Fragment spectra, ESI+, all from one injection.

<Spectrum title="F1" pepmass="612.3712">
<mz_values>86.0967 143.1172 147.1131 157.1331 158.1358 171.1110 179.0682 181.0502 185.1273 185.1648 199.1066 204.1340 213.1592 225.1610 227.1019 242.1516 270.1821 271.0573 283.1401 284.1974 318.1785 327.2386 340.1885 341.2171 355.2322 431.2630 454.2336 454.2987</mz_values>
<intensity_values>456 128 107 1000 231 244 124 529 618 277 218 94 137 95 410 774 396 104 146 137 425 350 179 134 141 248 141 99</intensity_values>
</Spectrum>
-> Small ions: 86.0967 C5H12N+. No formula scored well. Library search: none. Observed at 3.9 min.

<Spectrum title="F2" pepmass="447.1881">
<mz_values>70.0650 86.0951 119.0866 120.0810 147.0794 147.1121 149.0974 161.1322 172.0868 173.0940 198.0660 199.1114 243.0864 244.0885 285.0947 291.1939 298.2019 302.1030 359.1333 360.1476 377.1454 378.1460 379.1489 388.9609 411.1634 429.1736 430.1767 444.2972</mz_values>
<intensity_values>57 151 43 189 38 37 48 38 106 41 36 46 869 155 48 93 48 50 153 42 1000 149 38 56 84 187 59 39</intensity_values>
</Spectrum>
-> Likely formula C21H26N4O7 ([M+H]+, ion C21H27N4O7+). Observed at 4.0 min.
Chance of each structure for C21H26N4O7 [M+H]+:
- 0.44 CCCC(=O)OCC(O)C(O)C(O)Cn1c2nc(=O)[nH]c(=O)c-2nc2cc(C)c(C)cc21
- 0.15 CCCC(=O)OC(Cn1c2nc(=O)[nH]c(=O)c-2nc2cc(C)c(C)cc21)C(O)C(O)CO
- 0.41 something else

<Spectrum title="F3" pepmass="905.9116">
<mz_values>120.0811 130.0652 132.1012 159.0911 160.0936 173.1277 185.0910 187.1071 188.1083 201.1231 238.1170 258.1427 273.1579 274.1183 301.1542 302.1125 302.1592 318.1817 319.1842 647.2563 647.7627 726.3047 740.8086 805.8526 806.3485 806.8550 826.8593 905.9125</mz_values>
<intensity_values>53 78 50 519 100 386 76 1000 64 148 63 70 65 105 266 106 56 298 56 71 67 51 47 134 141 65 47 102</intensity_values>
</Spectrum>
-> Small ions: 159.0911 C10H11N2+, 130.0652 C9H8N+, 120.0811 C8H10N+. No formula scored well. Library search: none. Observed at 4.1 min.

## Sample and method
Organism: Acinonyx jubatus
Mass spectrometer: maXis
Material: feces
Time: Day 18
Health: unhealthy
Method: C18 positive ESI maXis
Study: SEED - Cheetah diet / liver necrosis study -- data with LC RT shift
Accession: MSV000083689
